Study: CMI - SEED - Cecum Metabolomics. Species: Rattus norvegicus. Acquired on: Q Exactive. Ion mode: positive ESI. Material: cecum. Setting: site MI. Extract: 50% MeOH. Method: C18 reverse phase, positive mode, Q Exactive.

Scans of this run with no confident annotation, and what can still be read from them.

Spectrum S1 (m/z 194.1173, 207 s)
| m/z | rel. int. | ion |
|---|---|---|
| 58.066 | 17 | C3H8N+ |
| 64.978 | 2 |  |
| 71.952 | 17 |  |
| 74.065 | 2 |  |
| 107.049 | 3 |  |
| 111.968 | 7 |  |
| 112.966 | 1 |  |
| 112.978 | 5 |  |
| 130.989 | 12 |  |
| 135.044 | 70 | C8H7O2+ (C3H9N lost) |
| 147.824 | 1 |  |
| 148.999 | 2 |  |
| 194.117 | 100 | C11H16NO2+ (precursor) |
ID: Ion C11H16NO2+, likely [M]+ of C11H16NO2; structure open. Confidence 0.81.
Structure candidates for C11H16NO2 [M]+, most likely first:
  (4-carboxyphenyl)methyl-trimethylazanium, C[N+](C)(C)Cc1ccc(C(=O)O)cc1, p=48%
  (3-carboxyphenyl)methyl-trimethylazanium, C[N+](C)(C)Cc1cccc(C(=O)O)c1, p=3%
  something else, p=49%

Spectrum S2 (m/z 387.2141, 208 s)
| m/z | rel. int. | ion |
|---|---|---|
| 62.988 | 1 |  |
| 77.874 | 1 |  |
| 148.882 | 1 |  |
| 180.833 | 1 |  |
| 296.064 | 1 |  |
| 326.034 | 1 |  |
| 331.898 | 1 |  |
| 369.203 | 18 | C21H30NaO4+ (H2O lost) |
| 370.207 | 2 |  |
| 387.214 | 100 | C21H32NaO5+ (precursor) |
ID: Best ion formula, uncertain: C21H32NaO5+. Confidence 0.90.

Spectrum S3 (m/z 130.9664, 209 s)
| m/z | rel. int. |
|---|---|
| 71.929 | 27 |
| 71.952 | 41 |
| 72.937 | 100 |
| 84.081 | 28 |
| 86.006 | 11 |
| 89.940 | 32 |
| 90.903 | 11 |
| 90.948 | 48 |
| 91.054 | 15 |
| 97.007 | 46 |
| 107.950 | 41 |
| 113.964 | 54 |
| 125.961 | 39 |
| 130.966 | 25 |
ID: Likely inorganic or metal-containing ion. Confidence 0.80.

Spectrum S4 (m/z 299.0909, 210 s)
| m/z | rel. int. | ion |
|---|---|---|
| 55.009 | 4 |  |
| 69.981 | 4 |  |
| 107.049 | 100 | C7H7O+ |
| 126.001 | 4 |  |
| 127.911 | 4 |  |
| 161.059 | 4 |  |
| 239.071 | 15 |  |
| 253.086 | 29 | C16H13O3+ (CH2O2 lost) |
| 281.080 | 9 | C17H13O4+ (H2O lost) |
ID: Ion C17H15O5+, likely [M+H]+ of C17H14O5; structure open. Confidence 0.86.
Structure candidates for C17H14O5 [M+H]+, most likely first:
  O=C1C=C(c2ccc(O)cc2O)C(Cc2ccc(O)cc2)O1, p=49%
  O=C(O)C=C1c2ccc(O)cc2OC1Cc1ccc(O)cc1, p=4%
  O=C1OC(Cc2ccc(O)cc2)C(c2ccc(O)cc2)=C1O, p=3%
  something else, p=44%

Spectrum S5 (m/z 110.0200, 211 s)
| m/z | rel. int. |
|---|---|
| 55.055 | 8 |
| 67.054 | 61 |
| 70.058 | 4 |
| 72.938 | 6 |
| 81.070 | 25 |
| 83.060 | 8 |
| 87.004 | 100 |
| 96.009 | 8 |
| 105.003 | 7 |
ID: Probably not a sample metabolite as such: magnesium adduct ion, MgC2H4N3O+. A better scan would help confirm this. Confidence 0.90.

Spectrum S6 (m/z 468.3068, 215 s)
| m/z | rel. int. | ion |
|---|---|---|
| 73.888 | 2 |  |
| 80.948 | 3 |  |
| 110.071 | 62 | C5H8N3+ |
| 156.077 | 100 | C6H10N3O2+ |
| 157.080 | 4 |  |
| 161.136 | 3 |  |
| 269.890 | 3 |  |
| 344.173 | 3 |  |
| 425.766 | 3 |  |
| 444.025 | 3 |  |
| 468.308 | 24 | C24H42N3O6+ (precursor) |
ID: Ion formula C24H42N3O6+; adduct and structure open. A better scan would help confirm this. Confidence 0.92.

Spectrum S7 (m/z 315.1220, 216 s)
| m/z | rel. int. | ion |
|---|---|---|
| 95.069 | 2 |  |
| 105.070 | 4 | C8H9+ |
| 107.049 | 19 | C7H7O+ |
| 123.044 | 6 | C7H7O2+ |
| 133.065 | 100 | C9H9O+ |
| 134.068 | 3 |  |
| 149.060 | 10 | C9H9O2+ |
| 165.054 | 10 | C9H9O3+ |
| 250.094 | 4 |  |
| 279.101 | 11 | C18H15O3+ (2 H2O lost) |
| 296.098 | 4 |  |
| 297.111 | 16 | C18H17O4+ (H2O lost) |
| 297.219 | 3 |  |
| 315.120 | 4 | C18H19O5+ (precursor) |
ID: Tentatively 6-Hydroxyenterolactone, O=C1OCC(Cc2cccc(O)c2)C1Cc1cc(O)ccc1O or a related isomer (C18H18O5, [M+H]+). Likely class: Furanoid lignans. Confidence 0.52.
Structure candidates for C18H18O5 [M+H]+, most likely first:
  5-Hydroxyenterolactone, O=C1OCC(Cc2cccc(O)c2)C1Cc1cc(O)cc(O)c1, p=26%
  4'-Hydroxyenterolactone, O=C1OCC(Cc2ccc(O)c(O)c2)C1Cc1cccc(O)c1, p=10%
  4-Hydroxyenterolactone, O=C1OCC(Cc2cccc(O)c2)C1Cc1ccc(O)c(O)c1, p=8%
  6'-Hydroxyenterolactone, O=C1OCC(Cc2cc(O)ccc2O)C1Cc1cccc(O)c1, p=4%
  6-Hydroxyenterolactone, O=C1OCC(Cc2cccc(O)c2)C1Cc1cc(O)ccc1O, p=4%
  something else, p=48%

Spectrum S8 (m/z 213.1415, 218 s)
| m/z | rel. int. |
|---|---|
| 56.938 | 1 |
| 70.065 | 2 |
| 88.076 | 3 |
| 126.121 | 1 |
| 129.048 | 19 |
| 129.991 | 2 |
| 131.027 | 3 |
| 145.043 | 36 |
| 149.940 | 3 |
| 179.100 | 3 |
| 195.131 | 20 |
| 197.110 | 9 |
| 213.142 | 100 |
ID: Losses from the precursor: H2O to 195.131. By mass alone: 70.065 C4H8N+. No formula scored well. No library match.

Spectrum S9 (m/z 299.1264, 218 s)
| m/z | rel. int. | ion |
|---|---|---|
| 55.894 | 5 |  |
| 65.073 | 7 |  |
| 75.089 | 7 |  |
| 107.049 | 93 | C7H7O+ |
| 133.065 | 100 | C9H9O+ |
| 228.735 | 7 |  |
| 263.106 | 11 | C18H15O2+ (2 H2O lost) |
| 264.909 | 7 |  |
| 281.118 | 9 |  |
| 281.788 | 8 |  |
ID: [M+H]+ of C18H18O4; probably Enterolactone, O=C1OCC(Cc2cccc(O)c2)C1Cc1cccc(O)c1 or a near isomer. Likely class: Furanoid lignans. Confidence 0.76.
Structure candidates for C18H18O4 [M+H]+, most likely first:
  Enterolactone, O=C1OCC(Cc2cccc(O)c2)C1Cc1cccc(O)c1, p=26%
  4,4-bis[(3-hydroxyphenyl)methyl]oxolan-2-one, O=C1CC(Cc2cccc(O)c2)(Cc2cccc(O)c2)CO1, p=3%
  something else, p=71%

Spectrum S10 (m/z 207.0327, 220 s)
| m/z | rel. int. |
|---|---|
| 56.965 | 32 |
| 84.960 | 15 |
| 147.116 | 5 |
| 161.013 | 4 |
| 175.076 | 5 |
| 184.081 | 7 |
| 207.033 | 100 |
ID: Probably not a sample metabolite as such: calcium adduct ion, CaC9H11O3+. Confidence 0.52.

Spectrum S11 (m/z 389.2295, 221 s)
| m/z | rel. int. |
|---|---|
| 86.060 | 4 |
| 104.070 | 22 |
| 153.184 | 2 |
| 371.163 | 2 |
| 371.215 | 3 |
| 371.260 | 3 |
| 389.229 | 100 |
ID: Best ion formula, uncertain: C21H34NaO5+. A better scan would help confirm this.

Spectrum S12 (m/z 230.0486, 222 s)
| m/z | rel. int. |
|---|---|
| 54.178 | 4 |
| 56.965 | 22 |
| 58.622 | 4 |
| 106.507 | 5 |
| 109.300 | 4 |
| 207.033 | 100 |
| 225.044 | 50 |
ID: Likely siloxane background ion. Confidence 0.95.

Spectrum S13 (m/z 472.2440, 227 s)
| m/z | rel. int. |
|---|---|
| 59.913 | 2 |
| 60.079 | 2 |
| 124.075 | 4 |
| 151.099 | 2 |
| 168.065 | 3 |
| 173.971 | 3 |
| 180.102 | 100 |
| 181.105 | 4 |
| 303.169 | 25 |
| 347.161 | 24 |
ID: Candidate ion formulas, none certain: C25H34N3O6+, score 0.17. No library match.

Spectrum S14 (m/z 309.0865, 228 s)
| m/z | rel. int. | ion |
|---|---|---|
| 206.084 | 7 |  |
| 263.081 | 100 | C16H11N2O2+ (CH2O2 lost) |
| 264.085 | 8 |  |
| 281.091 | 37 | C16H13N2O3+ (CO lost) |
| 282.095 | 3 |  |
| 309.087 | 75 | C17H13N2O4+ (precursor) |
ID: Likely Flazin, O=C(O)c1cc2c([nH]c3ccccc32)c(-c2ccc(CO)o2)n1 (C17H12N2O4, [M+H]+). Confidence 0.75.
Structure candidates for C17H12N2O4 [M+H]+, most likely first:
  Flazin, O=C(O)c1cc2c([nH]c3ccccc32)c(-c2ccc(CO)o2)n1, p=75%
  something else, p=25%

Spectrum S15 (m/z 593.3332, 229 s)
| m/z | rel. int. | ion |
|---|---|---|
| 81.070 | 7 | C6H9+ |
| 124.075 | 6 | C7H10NO+ |
| 166.086 | 33 | C9H12NO2+ |
| 180.101 | 17 | C10H14NO2+ |
| 285.158 | 5 |  |
| 301.151 | 6 | C12H21N4O5+ |
| 345.180 | 100 | C19H25N2O4+ |
| 346.185 | 9 |  |
| 362.009 | 5 |  |
| 382.858 | 5 |  |
| 468.247 | 49 | C26H34N3O5+ |
| 469.253 | 7 |  |
| 470.262 | 20 |  |
| 593.332 | 21 | C33H45N4O6+ (precursor) |
ID: [M+H]+ of C33H44N4O6; best candidate, uncertain: Urobilinogen, CCC1=C(C)C(Cc2[nH]c(Cc3[nH]c(CC4NC(=O)C(C)=C4CC)c(C)c3CCC(=O)O)c(CCC(=O)O)c2C)NC1=O. Likely class: Tetrapyrroles and derivatives. Confidence 0.53.
Structure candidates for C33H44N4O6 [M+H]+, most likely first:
  Urobilinogen, CCC1=C(C)C(Cc2[nH]c(Cc3[nH]c(CC4NC(=O)C(C)=C4CC)c(C)c3CCC(=O)O)c(CCC(=O)O)c2C)NC1=O, p=53%
  something else, p=47%

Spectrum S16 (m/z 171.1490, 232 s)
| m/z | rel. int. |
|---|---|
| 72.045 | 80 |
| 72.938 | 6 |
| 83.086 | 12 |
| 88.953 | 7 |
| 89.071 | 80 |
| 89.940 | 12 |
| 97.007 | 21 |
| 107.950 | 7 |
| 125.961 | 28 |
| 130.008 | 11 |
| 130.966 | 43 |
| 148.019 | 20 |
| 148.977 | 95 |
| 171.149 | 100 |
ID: Best ion formula, uncertain: C9H19N2O+.

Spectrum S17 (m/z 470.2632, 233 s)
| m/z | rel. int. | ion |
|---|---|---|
| 55.055 | 6 | C4H7+ |
| 83.085 | 7 | C6H11+ |
| 100.924 | 4 |  |
| 148.121 | 4 |  |
| 166.086 | 34 | C9H12NO2+ |
| 171.033 | 5 |  |
| 182.173 | 5 |  |
| 344.171 | 6 |  |
| 345.181 | 100 | C19H25N2O4+ |
| 346.184 | 9 |  |
| 470.263 | 53 | C26H36N3O5+ (precursor) |
ID: Best ion formula, uncertain: C26H36N3O5+. Possibly formed in the source. Confidence 0.56.

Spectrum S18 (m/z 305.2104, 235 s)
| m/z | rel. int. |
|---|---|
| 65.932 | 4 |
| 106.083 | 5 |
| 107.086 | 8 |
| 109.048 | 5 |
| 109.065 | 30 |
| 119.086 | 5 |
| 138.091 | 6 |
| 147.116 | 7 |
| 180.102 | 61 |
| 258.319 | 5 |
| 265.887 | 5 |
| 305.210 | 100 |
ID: Ion formula C19H29O3+; adduct and structure open. A better scan would help confirm this.

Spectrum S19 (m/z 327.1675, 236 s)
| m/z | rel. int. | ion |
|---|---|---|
| 114.137 | 6 |  |
| 159.116 | 5 | C12H15+ |
| 164.927 | 5 |  |
| 202.084 | 59 | C10H13NNaO2+ |
| 248.762 | 5 |  |
| 253.193 | 8 |  |
| 327.167 | 100 | C17H24N2NaO3+ (precursor) |
ID: Ion C17H24N2NaO3+, likely [M+Na]+ of C17H24N2O3; structure open. A better scan would help confirm this. Confidence 0.87.

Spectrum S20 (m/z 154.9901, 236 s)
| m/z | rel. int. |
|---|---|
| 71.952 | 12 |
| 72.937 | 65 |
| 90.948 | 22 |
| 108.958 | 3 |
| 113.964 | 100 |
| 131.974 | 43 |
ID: Likely inorganic or metal-containing ion. Confidence 0.80.

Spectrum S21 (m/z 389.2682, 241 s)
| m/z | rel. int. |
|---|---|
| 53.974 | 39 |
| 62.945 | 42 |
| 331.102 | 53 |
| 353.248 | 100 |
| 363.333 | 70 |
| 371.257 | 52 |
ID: Ion formula C24H37O4+; adduct and structure open.

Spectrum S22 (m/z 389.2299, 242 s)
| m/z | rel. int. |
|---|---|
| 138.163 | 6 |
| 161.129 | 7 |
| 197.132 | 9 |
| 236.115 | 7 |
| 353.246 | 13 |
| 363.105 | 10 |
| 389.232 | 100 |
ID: Best ion formula, uncertain: C21H34NaO5+. A better scan would help confirm this.

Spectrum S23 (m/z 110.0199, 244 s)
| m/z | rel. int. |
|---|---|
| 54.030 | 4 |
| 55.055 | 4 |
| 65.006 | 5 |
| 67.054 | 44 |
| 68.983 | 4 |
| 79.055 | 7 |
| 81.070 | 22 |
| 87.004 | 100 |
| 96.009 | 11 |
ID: No formula scored well. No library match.

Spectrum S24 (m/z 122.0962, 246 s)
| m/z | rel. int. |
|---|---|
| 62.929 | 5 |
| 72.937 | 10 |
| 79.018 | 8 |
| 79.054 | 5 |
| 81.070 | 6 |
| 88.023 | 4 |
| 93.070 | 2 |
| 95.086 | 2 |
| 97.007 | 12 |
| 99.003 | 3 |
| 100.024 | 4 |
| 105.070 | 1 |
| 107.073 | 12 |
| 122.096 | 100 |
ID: Ion formula C8H12N+; adduct and structure open. A better scan would help confirm this.

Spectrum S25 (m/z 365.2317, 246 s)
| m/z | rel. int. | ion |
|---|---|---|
| 107.085 | 6 | C8H11+ |
| 119.085 | 4 | C9H11+ |
| 121.101 | 3 | C9H13+ |
| 127.032 | 3 |  |
| 173.096 | 3 | C12H13O+ |
| 189.174 | 4 |  |
| 206.833 | 3 |  |
| 225.166 | 4 |  |
| 285.186 | 4 |  |
| 347.221 | 45 | C21H31O4+ (H2O lost) |
| 348.221 | 5 |  |
| 352.217 | 3 |  |
| 365.232 | 100 | C21H33O5+ (precursor) |
ID: Best ion formula, uncertain: C21H33O5+. A better scan would help confirm this. Confidence 0.86.

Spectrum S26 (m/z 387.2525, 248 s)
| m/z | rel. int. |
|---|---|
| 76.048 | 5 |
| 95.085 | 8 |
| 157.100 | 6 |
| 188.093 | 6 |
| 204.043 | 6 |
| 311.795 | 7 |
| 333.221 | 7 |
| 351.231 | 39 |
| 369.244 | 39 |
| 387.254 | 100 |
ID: Ion formula C24H35O4+; adduct and structure open.

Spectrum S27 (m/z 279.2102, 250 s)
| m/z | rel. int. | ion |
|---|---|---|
| 80.948 | 6 |  |
| 81.070 | 3 | C6H9+ |
| 95.086 | 3 | C7H11+ |
| 109.101 | 3 | C8H13+ |
| 119.086 | 3 | C9H11+ |
| 155.085 | 3 | C12H11+ |
| 171.117 | 14 | C13H15+ |
| 183.116 | 5 | C14H15+ (C7H12 lost) |
| 185.133 | 3 | C14H17+ (C7H10 lost) |
| 197.132 | 5 | C15H17+ (C6H10 lost) |
| 209.132 | 4 | C16H17+ (C5H10 lost) |
| 223.148 | 17 | C17H19+ (C4H8 lost) |
| 237.164 | 3 | C18H21+ (C3H6 lost) |
| 279.211 | 100 | C21H27+ (precursor) |
ID: Best ion formula, uncertain: C21H27+. Confidence 0.64.

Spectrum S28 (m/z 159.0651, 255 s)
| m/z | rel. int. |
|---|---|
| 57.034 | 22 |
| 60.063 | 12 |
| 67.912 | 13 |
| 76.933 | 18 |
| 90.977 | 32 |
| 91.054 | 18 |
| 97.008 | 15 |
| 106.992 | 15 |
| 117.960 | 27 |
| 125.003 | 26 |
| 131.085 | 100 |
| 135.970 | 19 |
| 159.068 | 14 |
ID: Best ion formula, uncertain: C7H11O4+. A better scan would help confirm this.

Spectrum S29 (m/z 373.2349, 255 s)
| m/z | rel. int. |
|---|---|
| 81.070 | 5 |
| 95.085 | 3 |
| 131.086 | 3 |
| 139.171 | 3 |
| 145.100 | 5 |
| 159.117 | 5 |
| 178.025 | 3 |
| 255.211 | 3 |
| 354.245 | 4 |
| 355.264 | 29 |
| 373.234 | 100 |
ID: Best ion formula, uncertain: C21H34NaO4+. A better scan would help confirm this.
